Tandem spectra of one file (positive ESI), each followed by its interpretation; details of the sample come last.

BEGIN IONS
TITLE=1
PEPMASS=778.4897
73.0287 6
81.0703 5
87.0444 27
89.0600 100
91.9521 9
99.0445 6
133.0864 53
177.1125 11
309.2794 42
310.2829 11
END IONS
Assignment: Fragments with one fitting formula: 89.0600 C4H9O2+, 87.0444 C4H7O2+, 81.0703 C6H9+, 73.0287 C3H5O2+. Often a marker: 89.0600 (polyethylene glycol unit); isomers are possible. Retention 3.0 min. Collision energy 27.5.

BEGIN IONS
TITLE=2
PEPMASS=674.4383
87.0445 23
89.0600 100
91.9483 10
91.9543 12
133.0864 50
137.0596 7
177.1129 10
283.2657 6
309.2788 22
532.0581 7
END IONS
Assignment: Fragments with one fitting formula: 89.0600 C4H9O2+, 87.0445 C4H7O2+. Often a marker: 89.0600 (polyethylene glycol unit); isomers are possible. Retention 3.0 min. Collision energy 27.5.

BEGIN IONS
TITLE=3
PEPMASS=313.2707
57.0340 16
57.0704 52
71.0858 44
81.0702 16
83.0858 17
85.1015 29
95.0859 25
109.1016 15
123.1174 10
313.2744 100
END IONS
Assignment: Fragments with one fitting formula: 109.1016 C8H13+, 95.0859 C7H11+, 85.1015 C6H13+, 83.0858 C6H11+, 81.0702 C6H9+, 71.0858 C5H11+, 57.0704 C4H9+, 57.0340 C3H5O+. Retention 3.0 min. Collision energy 27.5.

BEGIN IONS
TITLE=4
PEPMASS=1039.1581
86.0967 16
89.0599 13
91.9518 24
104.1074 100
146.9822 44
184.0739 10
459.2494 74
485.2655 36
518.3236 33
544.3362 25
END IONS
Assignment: Fragments with one fitting formula: 104.1074 C5H14NO+, 89.0599 C4H9O2+, 86.0967 C5H12N+. Often a marker: 104.1074 (choline); isomers are possible. Retention 3.0 min. Collision energy 27.5.

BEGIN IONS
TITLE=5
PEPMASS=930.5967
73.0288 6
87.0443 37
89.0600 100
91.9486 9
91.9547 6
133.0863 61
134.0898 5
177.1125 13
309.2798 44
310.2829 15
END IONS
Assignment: Fragments with one fitting formula: 89.0600 C4H9O2+, 87.0443 C4H7O2+, 73.0288 C3H5O2+. Often a marker: 89.0600 (polyethylene glycol unit); isomers are possible. Retention 3.1 min. Collision energy 27.5.

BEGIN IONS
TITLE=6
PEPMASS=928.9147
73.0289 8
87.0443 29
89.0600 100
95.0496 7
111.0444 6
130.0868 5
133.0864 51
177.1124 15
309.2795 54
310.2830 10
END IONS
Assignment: Fragments with one fitting formula: 89.0600 C4H9O2+, 87.0443 C4H7O2+, 73.0289 C3H5O2+. Often a marker: 89.0600 (polyethylene glycol unit); isomers are possible. Retention 3.2 min. Collision energy 27.5.

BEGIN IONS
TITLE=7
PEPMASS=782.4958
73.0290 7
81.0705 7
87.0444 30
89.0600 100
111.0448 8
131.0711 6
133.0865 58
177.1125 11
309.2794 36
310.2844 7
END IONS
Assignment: Fragments with one fitting formula: 89.0600 C4H9O2+, 87.0444 C4H7O2+, 81.0705 C6H9+, 73.0290 C3H5O2+. Often a marker: 89.0600 (polyethylene glycol unit); isomers are possible. The spectrum may be mixed. Retention 3.2 min. Collision energy 27.5.

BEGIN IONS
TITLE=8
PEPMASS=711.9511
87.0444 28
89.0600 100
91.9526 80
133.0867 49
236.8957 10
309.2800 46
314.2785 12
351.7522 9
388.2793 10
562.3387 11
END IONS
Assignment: Fragments with one fitting formula: 89.0600 C4H9O2+, 87.0444 C4H7O2+. Often a marker: 89.0600 (polyethylene glycol unit); isomers are possible. Retention 3.2 min. Collision energy 27.5.

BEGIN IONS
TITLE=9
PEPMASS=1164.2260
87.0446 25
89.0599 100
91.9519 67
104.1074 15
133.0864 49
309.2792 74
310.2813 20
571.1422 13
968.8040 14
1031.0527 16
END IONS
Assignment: Fragments with one fitting formula: 104.1074 C5H14NO+, 89.0599 C4H9O2+, 87.0446 C4H7O2+. Often a marker: 104.1074 (choline), 89.0599 (polyethylene glycol unit); isomers are possible. Retention 3.3 min. Collision energy 27.5.

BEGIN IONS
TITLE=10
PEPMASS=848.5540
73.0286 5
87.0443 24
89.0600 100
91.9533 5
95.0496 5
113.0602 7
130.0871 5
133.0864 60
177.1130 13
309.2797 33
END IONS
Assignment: Fragments with one fitting formula: 89.0600 C4H9O2+, 87.0443 C4H7O2+. Often a marker: 89.0600 (polyethylene glycol unit); isomers are possible. The spectrum may be mixed. Retention 3.3 min. Collision energy 27.5.

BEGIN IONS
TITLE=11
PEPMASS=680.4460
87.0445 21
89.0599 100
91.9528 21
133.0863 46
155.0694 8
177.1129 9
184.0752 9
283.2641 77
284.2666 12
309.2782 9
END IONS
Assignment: Fragments with one fitting formula: 89.0599 C4H9O2+, 87.0445 C4H7O2+. Often a marker: 89.0599 (polyethylene glycol unit); isomers are possible. The spectrum may be mixed. Retention 3.3 min. Collision energy 27.5.

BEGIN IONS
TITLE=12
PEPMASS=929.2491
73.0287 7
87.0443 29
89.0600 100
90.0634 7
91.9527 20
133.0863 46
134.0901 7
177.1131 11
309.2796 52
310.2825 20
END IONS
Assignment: Fragments with one fitting formula: 89.0600 C4H9O2+, 87.0443 C4H7O2+, 73.0287 C3H5O2+. Often a marker: 89.0600 (polyethylene glycol unit); isomers are possible. Retention 3.4 min. Collision energy 27.5.

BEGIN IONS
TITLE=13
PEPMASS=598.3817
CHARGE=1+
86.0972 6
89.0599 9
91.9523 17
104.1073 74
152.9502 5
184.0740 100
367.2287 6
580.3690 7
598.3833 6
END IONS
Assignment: Tentatively the lipid LPC 24:5 (C32H56NO7P, [M+H]+). This scan alone may not settle the call. (p = 0.63). Retention 3.6 min. Collision energy 27.5.
Peaks:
  m/z 598.3833 C32H57NO7P+ precursor
  m/z 184.0740 C5H15NO4P+
  m/z 104.1073 C5H14NO+
  m/z 86.0972 C5H12N+

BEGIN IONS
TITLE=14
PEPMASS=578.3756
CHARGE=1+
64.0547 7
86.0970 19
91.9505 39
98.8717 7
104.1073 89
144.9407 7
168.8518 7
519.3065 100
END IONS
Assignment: C27H58NNaO8P+; most likely C27H58NO8P as [M+Na]+. No structure assigned. (p = 0.71). Retention 3.7 min. Collision energy 27.5.
Peaks:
  m/z 519.3065 C24H49NaO8P+
  m/z 104.1073 C5H14NO+
  m/z 86.0970 C5H12N+

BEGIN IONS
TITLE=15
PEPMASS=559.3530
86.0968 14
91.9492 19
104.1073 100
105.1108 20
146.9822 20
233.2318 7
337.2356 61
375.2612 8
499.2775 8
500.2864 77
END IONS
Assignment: Tentatively the lipid LPC 19:1 (C27H54NO7P, [M+Na]+). The selected precursor is its M+1 isotope peak. (p = 0.88) The spectrum may be mixed. Retention 3.8 min. Collision energy 27.5.

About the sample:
Sample origin: Mus musculus
MS platform: Thermo Q Exactive Orbitrap
Medium: control diet
Treatment: dimethyl fumarate
Material: blood plasma
Run details: sample source: Plasma
Project: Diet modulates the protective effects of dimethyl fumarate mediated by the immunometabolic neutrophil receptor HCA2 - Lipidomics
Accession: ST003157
